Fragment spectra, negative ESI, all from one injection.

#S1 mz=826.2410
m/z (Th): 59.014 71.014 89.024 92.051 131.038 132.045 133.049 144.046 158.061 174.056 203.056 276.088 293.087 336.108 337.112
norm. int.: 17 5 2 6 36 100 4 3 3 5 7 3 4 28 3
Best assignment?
Small ions: 92.051 C6H6N-, 71.014 C3H3O2-, 59.014 C2H3O2-. CE 27.5.

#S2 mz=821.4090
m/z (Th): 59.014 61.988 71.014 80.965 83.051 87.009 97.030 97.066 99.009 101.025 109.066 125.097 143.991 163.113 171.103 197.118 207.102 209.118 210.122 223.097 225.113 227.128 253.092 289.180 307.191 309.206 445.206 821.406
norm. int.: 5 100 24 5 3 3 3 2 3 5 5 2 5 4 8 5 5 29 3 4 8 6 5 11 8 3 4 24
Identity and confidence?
Small ions: 171.103 C9H15O3-, 71.014 C3H3O2-, 59.014 C2H3O2-. CE 27.5.

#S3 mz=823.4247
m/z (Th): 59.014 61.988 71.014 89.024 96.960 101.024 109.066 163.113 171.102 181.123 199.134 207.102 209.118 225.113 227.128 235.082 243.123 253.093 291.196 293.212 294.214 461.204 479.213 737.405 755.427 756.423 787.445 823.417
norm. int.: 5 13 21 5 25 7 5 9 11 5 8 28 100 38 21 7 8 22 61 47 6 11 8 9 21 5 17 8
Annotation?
Small ions: 163.113 C11H15O-, 109.066 C7H9O-, 101.024 C4H5O3-, 89.024 C3H5O3-, 71.014 C3H3O2-, 59.014 C2H3O2-. CE 27.5.

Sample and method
Study organism: Coffea arabica
MS platform: Q Exactive
Study: Reference metabolome of Coffea arabica, several tissues, redundant spectra removed
